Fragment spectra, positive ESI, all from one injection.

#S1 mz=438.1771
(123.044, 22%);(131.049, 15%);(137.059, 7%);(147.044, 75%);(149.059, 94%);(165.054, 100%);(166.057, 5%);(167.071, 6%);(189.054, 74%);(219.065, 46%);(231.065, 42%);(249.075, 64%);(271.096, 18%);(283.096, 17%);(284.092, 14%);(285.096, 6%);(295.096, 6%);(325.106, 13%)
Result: Fragments: 249.075 C13H13O5+, 219.065 C12H11O4+, 189.054 C11H9O3+, 165.054 C9H9O3+, 149.059 C9H9O2+, 147.044 C9H7O2+. Tentative composition C21H28NO9+. (p = 0.74). Eluted at 8.2 min.

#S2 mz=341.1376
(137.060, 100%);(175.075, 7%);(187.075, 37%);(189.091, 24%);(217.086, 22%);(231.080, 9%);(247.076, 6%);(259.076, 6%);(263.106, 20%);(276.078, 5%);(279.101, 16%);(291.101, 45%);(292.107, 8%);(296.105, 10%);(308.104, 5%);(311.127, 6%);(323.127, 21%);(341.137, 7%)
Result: Fragments: 291.101 C19H15O3+, 187.075 C12H11O2+, 137.060 C8H9O2+. Likely pinoresinol, COc1cc(C2OCC3C(c4ccc(O)c(OC)c4)OCC23)ccc1O (C20H22O6, [M+H-H2O]+). (p = 0.72). Eluted at 8.2 min.
Structure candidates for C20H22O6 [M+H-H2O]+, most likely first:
  pinoresinol, COc1cc(C2OCC3C(c4ccc(O)c(OC)c4)OCC23)ccc1O 72%
  COc1cc(C2c3cc(O)c(OC)cc3CC3C(O)OCC23)ccc1O 8%
  COc1cc(C2c3cc(O)c(OC)cc3C(O)C3COCC23)ccc1O 7%
  something else 13%

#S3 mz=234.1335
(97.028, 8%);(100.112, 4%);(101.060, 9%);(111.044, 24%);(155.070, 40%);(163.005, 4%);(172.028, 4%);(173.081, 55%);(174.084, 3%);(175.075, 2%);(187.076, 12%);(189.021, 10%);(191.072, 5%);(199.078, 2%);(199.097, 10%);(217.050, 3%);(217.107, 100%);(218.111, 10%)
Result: Likely Lactone G (AA-DEG), O=C1CCCCC(=O)OCCOCCO1 (C10H16O5, [M+NH4]+). (p = 0.82). Eluted at 8.3 min.
Structure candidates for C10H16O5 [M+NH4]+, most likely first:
  Lactone G (AA-DEG), O=C1CCCCC(=O)OCCOCCO1 82%
  something else 18%

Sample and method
Listed for the study as a whole: Bacteria, Fungi
MS platform: Q Exactive Plus
Preparation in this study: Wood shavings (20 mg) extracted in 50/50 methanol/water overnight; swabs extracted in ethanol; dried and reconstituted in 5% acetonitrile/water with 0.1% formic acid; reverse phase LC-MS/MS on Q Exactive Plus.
Extract: 50% methanol soak
Method: reverse phase LC-MS/MS, Q Exactive Plus
Material: wood shavings extract
Dataset: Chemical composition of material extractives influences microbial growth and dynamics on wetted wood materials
